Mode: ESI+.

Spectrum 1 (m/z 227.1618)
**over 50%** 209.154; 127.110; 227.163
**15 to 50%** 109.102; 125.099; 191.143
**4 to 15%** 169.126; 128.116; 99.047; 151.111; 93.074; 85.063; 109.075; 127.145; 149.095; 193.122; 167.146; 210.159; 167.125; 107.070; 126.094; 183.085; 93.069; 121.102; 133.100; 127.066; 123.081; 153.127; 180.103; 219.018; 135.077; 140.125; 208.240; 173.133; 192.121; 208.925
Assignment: Likely formula C13H22O3 ([M+H]+, ion C13H23O3+). This scan alone may not settle the call. Estimated probability 0.89. RT = 179 s.
Peak assignments: 227.163: C13H23O3+ precursor; 209.154: C13H21O2+ loss of H2O; 193.122: C12H17O2+ loss of CH6O; 191.143: C13H19O+ loss of 2 H2O; 173.133: C13H17+ loss of 3 H2O; 153.127: C10H17O+ loss of C3H6O2; 151.111: C10H15O+ loss of C3H8O2; 149.095: C10H13O+ loss of C3H10O2; 133.100: C10H13+ loss of C3H10O3; 123.081: C8H11O+; 121.102: C9H13+; 109.102: C8H13+; 107.070: C4H11O3+; 93.069: C7H9+; 85.063: C5H9O+

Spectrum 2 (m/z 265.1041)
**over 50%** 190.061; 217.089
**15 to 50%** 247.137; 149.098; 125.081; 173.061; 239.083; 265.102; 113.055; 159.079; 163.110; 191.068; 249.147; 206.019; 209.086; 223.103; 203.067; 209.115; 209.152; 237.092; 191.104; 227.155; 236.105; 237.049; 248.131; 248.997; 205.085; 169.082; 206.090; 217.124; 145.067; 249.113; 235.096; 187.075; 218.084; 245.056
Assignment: Ion formula C14H17O5+; adduct and structure open. This scan alone may not settle the call. RT = 185 s

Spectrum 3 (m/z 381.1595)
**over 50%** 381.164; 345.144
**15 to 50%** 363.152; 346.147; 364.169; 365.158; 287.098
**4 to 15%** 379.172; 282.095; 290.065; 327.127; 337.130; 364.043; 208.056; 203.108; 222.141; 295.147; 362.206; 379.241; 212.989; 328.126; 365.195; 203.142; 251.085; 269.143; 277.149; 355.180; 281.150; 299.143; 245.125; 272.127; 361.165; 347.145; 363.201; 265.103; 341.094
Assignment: Precursor loses H2O to 363.152, 3 H2O to 327.127. Ranked ion formulas (unconfirmed): C22H22FN2O3+ 0.12; C22H25N2O2S+ 0.09. RT = 177 s

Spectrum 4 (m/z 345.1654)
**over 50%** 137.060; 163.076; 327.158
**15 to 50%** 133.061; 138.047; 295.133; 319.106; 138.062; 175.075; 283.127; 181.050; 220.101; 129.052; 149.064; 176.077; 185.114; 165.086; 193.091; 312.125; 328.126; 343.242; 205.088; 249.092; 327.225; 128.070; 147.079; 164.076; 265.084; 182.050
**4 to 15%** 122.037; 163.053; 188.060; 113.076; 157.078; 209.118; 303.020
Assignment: Likely formula C20H24O5 ([M+H]+, ion C20H25O5+). This scan alone may not settle the call. Estimated probability 0.76. RT = 179 s.
Peak assignments: 327.158: C20H23O4+ loss of H2O; 295.133: C19H19O3+ loss of CH6O2; 265.084: C17H13O3+ loss of C3H12O2; 249.092: C17H13O2+ loss of C3H12O3; 209.118: C12H17O3+; 205.088: C12H13O3+; 181.050: C9H9O4+; 175.075: C11H11O2+; 163.076: C10H11O2+; 163.053: C13H7+; 147.079: C10H11O+; 137.060: C8H9O2+
Structure candidates, most likely first: Secoisolariciresinol, COc1cc(CC(CO)C(CO)Cc2ccc(O)c(OC)c2)ccc1O as [M+H-H2O]+ 10%; 3,4-Divanillyltetrahydrofuran, COc1cc(CC2COCC2Cc2ccc(O)c(OC)c2)ccc1O as [M+H]+ 5%; C=CCC1CC2(C(C)Cc3ccc(OC)c(O)c3)OCOC2=CC1=O as [M+H]+ 3%; other 82%

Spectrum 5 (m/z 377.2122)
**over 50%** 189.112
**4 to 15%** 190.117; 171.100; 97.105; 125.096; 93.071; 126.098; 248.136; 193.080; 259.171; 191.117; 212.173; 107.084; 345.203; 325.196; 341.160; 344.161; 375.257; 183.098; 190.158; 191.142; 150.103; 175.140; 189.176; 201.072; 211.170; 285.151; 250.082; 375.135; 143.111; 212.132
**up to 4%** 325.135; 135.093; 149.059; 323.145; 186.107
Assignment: [2M+H]+ of C9H16O4; best candidate, uncertain: Azelaic acid, O=C(O)CCCCCCCC(=O)O. This ion alone may not settle the call. Estimated probability 0.69. RT = 186 s.
Peak assignments: 259.171: C17H23O2+; 211.170: C13H23O2+; 191.142: C13H19O+; 189.112: C9H17O4+; 171.100: C9H15O3+; 125.096: C8H13O+; 107.084: C8H11+; 93.071: C7H9+

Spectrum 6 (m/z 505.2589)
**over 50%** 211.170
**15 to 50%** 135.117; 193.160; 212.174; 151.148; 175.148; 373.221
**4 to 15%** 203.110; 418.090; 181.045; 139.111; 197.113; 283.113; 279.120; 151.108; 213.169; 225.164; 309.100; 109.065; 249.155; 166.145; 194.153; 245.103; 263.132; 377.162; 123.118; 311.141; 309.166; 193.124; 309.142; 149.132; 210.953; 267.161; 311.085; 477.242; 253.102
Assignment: Tentative composition C24H41O11+. Estimated probability 0.59. RT = 179 s.
Peak assignments: 373.221: C19H33O7+; 309.166: C17H25O5+; 267.161: C15H23O4+; 253.102: C20H13+; 245.103: C11H17O6+; 225.164: C17H21+; 211.170: C13H23O2+; 193.160: C13H21O+; 193.124: C12H17O2+; 175.148: C13H19+; 151.148: C11H19+; 149.132: C11H17+; 139.111: C9H15O+; 135.117: C10H15+; 123.118: C9H15+; 109.065: C7H9O+

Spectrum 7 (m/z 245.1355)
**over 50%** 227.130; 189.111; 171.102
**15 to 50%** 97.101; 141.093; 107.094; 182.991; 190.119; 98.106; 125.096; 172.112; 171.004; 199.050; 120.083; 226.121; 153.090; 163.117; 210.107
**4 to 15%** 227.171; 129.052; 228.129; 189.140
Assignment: Fragments with one fitting formula: 97.101 C7H13+. Ranked ion formulas (unconfirmed): C12H21O5+ 0.10. RT = 180 s

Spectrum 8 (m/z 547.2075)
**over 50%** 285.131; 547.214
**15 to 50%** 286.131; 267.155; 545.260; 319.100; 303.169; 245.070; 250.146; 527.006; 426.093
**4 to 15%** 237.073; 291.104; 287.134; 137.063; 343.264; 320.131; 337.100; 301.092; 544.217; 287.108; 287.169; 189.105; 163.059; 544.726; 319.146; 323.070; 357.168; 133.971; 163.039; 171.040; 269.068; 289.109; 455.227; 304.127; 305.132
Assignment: Likely formula C26H36O11 ([M+Na]+, ion C26H36NaO11+). This ion alone may not settle the call. Estimated probability 0.77. RT = 179 s.
Peak assignments: 547.214: C26H36NaO11+ precursor; 303.169: C20H24NaO+; 289.109: C16H17O5+; 269.068: C12H13O7+; 267.155: C13H24NaO4+; 171.040: C9H8NaO2+; 163.059: C6H11O5+

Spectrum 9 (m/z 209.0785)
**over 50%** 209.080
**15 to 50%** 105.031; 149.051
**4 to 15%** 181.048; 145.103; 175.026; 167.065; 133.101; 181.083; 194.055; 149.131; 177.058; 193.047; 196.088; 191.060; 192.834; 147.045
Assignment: Ion formula C11H13O4+; adduct and structure open. This scan alone may not settle the call. RT = 185 s

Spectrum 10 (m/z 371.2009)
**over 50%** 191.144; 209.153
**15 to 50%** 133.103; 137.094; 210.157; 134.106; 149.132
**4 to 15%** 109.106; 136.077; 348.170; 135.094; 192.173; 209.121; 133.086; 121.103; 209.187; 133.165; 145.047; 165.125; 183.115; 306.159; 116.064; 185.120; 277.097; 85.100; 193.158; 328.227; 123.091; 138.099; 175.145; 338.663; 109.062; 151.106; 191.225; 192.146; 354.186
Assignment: Fragments with one fitting formula: 121.103 C9H13+, 85.100 C6H13+. RT = 181 s

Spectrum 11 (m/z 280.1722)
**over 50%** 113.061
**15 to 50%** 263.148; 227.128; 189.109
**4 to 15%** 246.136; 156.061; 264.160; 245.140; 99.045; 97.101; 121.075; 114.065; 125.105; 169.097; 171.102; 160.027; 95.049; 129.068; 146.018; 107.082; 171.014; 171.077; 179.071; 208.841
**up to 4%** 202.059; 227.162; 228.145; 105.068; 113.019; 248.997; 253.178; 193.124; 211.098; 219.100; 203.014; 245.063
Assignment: Tentative composition C12H26NO6+. This scan alone may not settle the call. Estimated probability 0.69. RT = 181 s.
Peak assignments: 263.148: C12H23O6+ loss of NH3; 246.136: C11H20NO5+ loss of CH6O; 245.140: C12H21O5+ loss of H2O + NH3; 227.128: C12H19O4+ loss of 2 H2O + NH3; 171.102: C9H15O3+; 113.061: C6H9O2+; 99.045: C5H7O2+; 97.101: C7H13+; 95.049: C6H7O+

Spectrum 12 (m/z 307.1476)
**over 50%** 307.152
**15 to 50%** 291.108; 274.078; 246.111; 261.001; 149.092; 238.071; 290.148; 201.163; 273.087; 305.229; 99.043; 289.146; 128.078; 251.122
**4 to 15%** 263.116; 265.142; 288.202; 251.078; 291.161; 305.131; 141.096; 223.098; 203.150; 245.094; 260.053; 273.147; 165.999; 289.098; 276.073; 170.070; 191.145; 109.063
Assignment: Tentative composition C15H24NaO5+. This ion alone may not settle the call. Much of the strong signal is not assigned to this ion. RT = 184 s

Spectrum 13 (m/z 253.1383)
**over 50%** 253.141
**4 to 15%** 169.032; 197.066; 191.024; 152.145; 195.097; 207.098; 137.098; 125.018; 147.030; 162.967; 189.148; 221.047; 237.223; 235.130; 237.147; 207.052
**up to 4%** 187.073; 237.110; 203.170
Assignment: Tentative composition C12H22NaO4+. This scan alone may not settle the call. RT = 183 s

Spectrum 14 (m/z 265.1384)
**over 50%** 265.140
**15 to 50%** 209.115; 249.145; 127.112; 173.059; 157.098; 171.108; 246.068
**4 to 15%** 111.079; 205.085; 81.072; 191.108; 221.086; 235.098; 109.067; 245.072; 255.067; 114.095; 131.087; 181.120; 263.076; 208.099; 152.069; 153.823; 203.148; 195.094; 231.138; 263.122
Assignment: Tentative composition C13H22NaO4+. This ion alone may not settle the call. RT = 186 s

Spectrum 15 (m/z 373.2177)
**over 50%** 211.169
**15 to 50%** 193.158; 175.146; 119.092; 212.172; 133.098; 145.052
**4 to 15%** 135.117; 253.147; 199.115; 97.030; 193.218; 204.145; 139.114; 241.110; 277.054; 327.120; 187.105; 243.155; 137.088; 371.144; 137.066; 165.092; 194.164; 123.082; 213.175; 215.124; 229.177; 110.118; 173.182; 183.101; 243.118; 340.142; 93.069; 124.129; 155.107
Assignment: Likely formula C19H32O7 ([M+H]+, ion C19H33O7+). This scan alone may not settle the call. Estimated probability 0.76. RT = 187 s.
Peak assignments: 211.169: C13H23O2+; 193.158: C13H21O+; 183.101: C10H15O3+; 175.146: C13H19+; 165.092: C10H13O2+; 155.107: C9H15O2+; 135.117: C10H15+; 123.082: C8H11O+; 97.030: C5H5O2+; 93.069: C7H9+

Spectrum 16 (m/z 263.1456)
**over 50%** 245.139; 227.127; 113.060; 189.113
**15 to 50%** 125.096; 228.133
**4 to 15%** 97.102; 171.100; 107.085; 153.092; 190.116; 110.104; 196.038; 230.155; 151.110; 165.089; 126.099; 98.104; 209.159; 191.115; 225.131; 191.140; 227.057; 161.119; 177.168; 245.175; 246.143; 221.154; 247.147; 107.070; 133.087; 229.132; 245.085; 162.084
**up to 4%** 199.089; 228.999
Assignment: Likely formula C12H22O6 ([M+H]+, ion C12H23O6+). Estimated probability 0.73. RT = 180 s.
Peak assignments: 245.139: C12H21O5+ loss of H2O; 227.127: C12H19O4+ loss of 2 H2O; 225.131: C9H21O6+ loss of C3H2; 189.113: C9H17O4+ loss of C3H6O2; 165.089: C10H13O2+ loss of C2H10O4; 153.092: C9H13O2+; 151.110: C10H15O+; 133.087: C6H13O3+; 125.096: C8H13O+; 113.060: C6H9O2+; 107.085: C8H11+; 107.070: C4H11O3+; 97.102: C7H13+

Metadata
Source: Homo sapiens
Instrument: maXis
This injection: material: skin swab, lower back; method: reverse phase C18, positive ESI, Maxis Impact II; time: Week 3; clinical group: healthy
Title: Lululemon clothes study
Repository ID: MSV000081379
